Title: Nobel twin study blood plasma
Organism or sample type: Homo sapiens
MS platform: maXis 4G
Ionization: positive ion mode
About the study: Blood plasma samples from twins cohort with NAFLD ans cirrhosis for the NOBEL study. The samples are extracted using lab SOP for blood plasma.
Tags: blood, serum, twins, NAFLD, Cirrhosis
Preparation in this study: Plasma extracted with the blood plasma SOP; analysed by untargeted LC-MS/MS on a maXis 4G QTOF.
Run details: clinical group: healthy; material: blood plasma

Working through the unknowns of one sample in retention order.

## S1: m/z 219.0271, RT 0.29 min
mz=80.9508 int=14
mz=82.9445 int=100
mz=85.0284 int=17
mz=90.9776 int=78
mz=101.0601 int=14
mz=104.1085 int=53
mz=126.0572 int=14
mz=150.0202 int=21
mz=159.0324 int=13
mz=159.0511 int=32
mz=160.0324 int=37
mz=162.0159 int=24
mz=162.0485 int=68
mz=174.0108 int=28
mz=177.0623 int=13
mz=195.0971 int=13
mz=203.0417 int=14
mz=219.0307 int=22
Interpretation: Fragments with one fitting formula: 85.0284 C4H5O2+.

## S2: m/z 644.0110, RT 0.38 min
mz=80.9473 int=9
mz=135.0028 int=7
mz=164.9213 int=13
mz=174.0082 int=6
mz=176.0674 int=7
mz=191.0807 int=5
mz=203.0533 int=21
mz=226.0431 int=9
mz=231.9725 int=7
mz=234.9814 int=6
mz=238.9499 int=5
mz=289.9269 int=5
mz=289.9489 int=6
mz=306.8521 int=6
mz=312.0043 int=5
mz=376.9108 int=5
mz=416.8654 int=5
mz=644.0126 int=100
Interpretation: Likely inorganic or metal-containing ion.

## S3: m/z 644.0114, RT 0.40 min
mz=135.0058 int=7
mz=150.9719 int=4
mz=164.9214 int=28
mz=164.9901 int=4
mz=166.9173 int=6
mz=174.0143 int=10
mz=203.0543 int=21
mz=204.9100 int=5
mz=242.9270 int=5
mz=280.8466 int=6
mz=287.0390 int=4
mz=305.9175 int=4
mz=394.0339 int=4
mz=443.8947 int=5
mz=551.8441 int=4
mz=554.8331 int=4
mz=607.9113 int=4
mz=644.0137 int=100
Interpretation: Likely inorganic or metal-containing ion.

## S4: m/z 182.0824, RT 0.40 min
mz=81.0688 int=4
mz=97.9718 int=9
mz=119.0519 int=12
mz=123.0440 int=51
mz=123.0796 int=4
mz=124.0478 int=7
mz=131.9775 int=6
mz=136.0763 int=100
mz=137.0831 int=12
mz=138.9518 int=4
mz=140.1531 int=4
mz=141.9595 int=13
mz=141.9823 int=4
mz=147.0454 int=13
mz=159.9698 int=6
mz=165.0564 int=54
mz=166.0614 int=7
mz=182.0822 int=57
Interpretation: Losses from the precursor: NH3 to 165.0564, H2O + NH3 to 147.0454, CH2O2 to 136.0763. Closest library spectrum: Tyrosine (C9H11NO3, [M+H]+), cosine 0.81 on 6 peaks; too weak to name it.

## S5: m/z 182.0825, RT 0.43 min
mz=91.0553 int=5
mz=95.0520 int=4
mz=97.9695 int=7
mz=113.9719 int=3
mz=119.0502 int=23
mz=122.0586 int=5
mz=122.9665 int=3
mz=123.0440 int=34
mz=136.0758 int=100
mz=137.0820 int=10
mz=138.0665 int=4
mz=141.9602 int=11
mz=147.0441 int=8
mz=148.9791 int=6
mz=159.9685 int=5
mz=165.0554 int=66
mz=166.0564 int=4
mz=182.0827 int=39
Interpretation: Likely Tyrosine, NC(Cc1ccc(O)cc1)C(=O)O (C9H11NO3, [M+H]+). Class: Carboxylic acids and derivatives.
Peak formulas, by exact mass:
91.0553: C7H7+ benzyl/tropylium
119.0502: C8H7O+
123.0440: C7H7O2+
136.0758: C8H10NO+ tyrosine immonium
147.0441: C9H7O2+
165.0554: C9H9O3+
182.0827: C9H12NO3+ (precursor)
Chance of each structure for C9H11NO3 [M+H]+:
Tyrosine, NC(Cc1ccc(O)cc1)C(=O)O 0.88
not listed 0.12

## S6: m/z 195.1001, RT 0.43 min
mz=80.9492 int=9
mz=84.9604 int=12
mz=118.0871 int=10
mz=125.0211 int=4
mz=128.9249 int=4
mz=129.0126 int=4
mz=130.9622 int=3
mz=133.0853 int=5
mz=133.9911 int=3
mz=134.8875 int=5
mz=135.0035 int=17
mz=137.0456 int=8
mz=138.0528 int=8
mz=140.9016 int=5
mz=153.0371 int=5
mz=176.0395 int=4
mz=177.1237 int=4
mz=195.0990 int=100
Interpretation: Tentative composition C9H16NaO3+. This scan alone may not settle the call.

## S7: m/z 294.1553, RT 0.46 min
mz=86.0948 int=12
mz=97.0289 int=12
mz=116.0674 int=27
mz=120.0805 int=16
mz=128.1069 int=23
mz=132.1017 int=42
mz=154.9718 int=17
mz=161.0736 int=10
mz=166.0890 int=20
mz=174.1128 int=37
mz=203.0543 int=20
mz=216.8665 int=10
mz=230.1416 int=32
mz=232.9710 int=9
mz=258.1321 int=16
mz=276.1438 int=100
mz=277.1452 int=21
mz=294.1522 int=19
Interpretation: The ion is C12H24NO7+.

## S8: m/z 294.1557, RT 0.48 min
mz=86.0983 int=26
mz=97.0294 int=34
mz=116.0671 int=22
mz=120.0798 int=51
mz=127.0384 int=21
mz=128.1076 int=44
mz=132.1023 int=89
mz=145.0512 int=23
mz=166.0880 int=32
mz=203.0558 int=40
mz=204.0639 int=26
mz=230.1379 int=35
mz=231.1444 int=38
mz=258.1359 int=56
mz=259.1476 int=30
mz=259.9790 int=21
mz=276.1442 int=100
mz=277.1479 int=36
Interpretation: The ion is C12H24NO7+. This scan alone may not settle the call.

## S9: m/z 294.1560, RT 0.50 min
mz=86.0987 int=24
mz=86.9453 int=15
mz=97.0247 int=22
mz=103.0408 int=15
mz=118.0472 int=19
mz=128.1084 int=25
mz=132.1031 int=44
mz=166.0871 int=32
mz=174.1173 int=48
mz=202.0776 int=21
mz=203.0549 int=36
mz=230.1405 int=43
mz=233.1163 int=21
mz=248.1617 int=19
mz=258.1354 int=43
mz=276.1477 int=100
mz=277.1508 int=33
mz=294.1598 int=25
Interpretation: C12H24NO7+; most likely C12H23NO7 as [M+H]+. No structure assigned.

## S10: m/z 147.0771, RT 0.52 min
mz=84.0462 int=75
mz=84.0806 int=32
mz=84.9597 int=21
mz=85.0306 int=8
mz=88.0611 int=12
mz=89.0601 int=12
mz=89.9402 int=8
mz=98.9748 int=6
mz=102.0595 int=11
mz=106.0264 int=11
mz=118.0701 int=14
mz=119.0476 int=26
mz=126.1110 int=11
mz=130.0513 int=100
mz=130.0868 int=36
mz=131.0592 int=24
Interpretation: The ion is C5H11N2O3+. This scan alone may not settle the call.

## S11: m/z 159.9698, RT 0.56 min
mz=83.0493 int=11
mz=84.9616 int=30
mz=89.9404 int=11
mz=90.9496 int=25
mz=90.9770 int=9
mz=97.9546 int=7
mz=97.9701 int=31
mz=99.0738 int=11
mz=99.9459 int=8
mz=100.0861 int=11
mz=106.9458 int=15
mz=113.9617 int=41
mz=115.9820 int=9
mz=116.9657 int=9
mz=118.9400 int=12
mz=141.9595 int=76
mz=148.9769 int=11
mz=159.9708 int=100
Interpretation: Likely inorganic or metal-containing ion.

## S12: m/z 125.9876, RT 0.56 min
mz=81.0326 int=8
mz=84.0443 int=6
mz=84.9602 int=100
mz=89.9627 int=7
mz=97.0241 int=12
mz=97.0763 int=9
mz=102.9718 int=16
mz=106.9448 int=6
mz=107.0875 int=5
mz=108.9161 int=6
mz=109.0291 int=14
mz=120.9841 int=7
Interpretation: Reads as calcium adduct ion (CaC3H4NO2+).

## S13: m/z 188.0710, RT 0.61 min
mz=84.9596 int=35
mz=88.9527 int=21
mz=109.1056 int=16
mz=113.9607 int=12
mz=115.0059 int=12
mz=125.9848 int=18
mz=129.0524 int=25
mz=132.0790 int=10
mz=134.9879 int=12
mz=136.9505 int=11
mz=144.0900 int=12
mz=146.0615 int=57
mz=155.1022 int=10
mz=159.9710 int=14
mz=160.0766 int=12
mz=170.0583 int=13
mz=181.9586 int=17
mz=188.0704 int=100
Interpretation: The ion is C11H10NO2+. Much of the strong signal is not assigned to this ion.

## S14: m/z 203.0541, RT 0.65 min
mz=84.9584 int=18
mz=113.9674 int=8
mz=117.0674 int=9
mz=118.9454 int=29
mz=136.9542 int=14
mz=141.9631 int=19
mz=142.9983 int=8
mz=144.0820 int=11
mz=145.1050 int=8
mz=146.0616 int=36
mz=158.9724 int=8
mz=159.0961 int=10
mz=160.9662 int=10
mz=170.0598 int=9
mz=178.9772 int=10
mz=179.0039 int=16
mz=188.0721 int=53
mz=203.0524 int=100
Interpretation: Tentative composition C12H11OS+. May be an in-source fragment. Much of the strong signal is not assigned to this ion.

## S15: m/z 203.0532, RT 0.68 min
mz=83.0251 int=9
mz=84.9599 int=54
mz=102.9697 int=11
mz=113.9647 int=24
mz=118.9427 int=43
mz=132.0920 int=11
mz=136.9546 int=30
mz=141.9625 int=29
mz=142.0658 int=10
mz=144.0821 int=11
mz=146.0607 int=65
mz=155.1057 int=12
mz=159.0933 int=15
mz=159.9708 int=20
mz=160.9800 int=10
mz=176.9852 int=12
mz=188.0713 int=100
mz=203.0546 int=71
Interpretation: Tentative composition C12H11OS+. May be an in-source fragment. Much of the strong signal is not assigned to this ion.

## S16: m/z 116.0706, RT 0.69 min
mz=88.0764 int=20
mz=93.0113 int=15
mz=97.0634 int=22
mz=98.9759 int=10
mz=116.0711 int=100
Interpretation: C5H10NO2+; most likely C5H9NO2 as [M+H]+. No structure assigned.

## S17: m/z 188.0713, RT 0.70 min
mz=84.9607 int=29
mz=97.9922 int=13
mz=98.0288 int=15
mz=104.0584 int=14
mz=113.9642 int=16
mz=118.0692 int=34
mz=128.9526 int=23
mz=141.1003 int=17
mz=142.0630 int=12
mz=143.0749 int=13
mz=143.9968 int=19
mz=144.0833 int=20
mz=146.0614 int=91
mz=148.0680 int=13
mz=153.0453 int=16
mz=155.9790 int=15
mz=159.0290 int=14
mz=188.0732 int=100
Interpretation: Tentative composition C11H10NO2+. Much of the strong signal is not assigned to this ion.

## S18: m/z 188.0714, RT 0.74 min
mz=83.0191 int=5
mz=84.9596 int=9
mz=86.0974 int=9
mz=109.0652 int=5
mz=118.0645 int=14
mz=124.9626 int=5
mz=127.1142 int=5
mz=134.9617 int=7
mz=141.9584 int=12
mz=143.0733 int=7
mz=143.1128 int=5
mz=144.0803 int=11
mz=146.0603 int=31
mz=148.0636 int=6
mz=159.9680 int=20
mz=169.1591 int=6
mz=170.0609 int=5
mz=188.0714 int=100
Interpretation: The ion is C11H10NO2+.

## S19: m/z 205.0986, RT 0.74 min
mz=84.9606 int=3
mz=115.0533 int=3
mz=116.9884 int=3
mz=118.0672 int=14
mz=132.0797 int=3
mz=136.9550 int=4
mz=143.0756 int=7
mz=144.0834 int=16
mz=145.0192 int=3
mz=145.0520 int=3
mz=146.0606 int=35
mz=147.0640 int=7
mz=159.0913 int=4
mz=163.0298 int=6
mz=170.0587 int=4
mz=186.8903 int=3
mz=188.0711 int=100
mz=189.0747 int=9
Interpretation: C11H13N2O2+; most likely C11H12N2O2 as [M+H]+. No structure assigned. This scan alone may not settle the call.
Peak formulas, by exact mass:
146.0606: C9H8NO+
188.0711: C11H10NO2+
Chance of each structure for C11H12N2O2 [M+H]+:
Tryptophan, NC(Cc1c[nH]c2ccccc12)C(=O)O 0.32
2-(1H-indol-3-ylmethylamino)acetic acid, O=C(O)CNCc1c[nH]c2ccccc12 0.04
not listed 0.64

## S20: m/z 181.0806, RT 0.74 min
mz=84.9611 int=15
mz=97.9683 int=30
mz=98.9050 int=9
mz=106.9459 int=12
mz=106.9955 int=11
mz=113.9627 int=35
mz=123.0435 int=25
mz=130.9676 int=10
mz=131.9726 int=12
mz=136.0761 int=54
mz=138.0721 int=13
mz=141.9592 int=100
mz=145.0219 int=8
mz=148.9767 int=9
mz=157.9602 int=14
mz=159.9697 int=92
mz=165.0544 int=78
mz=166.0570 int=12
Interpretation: Unassigned.

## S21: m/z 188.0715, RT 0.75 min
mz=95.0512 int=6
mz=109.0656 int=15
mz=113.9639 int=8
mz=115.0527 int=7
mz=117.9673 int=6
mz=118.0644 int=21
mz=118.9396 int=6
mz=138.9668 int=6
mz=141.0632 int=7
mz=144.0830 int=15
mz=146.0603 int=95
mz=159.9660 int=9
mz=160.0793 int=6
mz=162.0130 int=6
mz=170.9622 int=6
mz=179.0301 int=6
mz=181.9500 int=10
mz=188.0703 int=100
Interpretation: Tentative composition C11H10NO2+.
Peak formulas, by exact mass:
146.0603: C9H8NO+
188.0703: C11H10NO2+ (precursor)

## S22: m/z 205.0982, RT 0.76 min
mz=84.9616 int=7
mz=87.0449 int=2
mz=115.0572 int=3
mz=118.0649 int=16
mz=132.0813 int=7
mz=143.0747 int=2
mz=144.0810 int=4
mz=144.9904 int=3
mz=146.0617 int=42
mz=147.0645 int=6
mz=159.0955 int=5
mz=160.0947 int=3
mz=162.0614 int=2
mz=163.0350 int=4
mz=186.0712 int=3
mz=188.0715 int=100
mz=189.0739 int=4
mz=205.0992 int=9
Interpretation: C11H13N2O2+; most likely C11H12N2O2 as [M+H]+. No structure assigned. This scan alone may not settle the call.
Peak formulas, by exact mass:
118.0649: C8H8N+
132.0813: C9H10N+
146.0617: C9H8NO+
188.0715: C11H10NO2+
205.0992: C11H13N2O2+ (precursor)
Chance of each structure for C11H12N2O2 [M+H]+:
Tryptophan, NC(Cc1c[nH]c2ccccc12)C(=O)O 0.32
2-(1H-indol-3-ylmethylamino)acetic acid, O=C(O)CNCc1c[nH]c2ccccc12 0.04
not listed 0.64

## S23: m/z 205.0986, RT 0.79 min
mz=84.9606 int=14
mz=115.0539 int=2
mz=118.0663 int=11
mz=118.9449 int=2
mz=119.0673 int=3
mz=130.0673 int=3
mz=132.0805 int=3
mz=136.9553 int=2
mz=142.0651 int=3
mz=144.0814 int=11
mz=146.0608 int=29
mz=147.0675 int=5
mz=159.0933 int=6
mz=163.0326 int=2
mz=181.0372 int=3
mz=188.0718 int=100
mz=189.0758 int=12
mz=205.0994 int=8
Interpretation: Likely Tryptophan, NC(Cc1c[nH]c2ccccc12)C(=O)O (C11H12N2O2, [M+H]+). Class: Indoles and derivatives.
Peak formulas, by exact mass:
118.0663: C8H8N+ (*c1c[nH]c2ccccc12)
144.0814: C10H10N+
146.0608: C9H8NO+
159.0933: C10H11N2+ tryptophan immonium
188.0718: C11H10NO2+
205.0994: C11H13N2O2+ (precursor)
Chance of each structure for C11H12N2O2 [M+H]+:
Tryptophan, NC(Cc1c[nH]c2ccccc12)C(=O)O 0.82
not listed 0.18

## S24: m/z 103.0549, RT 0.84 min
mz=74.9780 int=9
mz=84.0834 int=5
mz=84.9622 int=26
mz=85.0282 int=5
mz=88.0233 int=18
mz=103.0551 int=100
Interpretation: Tentative composition C8H7+. This scan alone may not settle the call.

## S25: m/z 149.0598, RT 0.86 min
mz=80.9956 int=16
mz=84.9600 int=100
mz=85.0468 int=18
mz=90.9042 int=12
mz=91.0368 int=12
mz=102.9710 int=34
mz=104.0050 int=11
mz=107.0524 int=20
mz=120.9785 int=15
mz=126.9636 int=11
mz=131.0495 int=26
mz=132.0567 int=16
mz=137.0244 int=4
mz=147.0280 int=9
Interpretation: The ion is C9H9O2+. Much of the strong signal is not assigned to this ion.
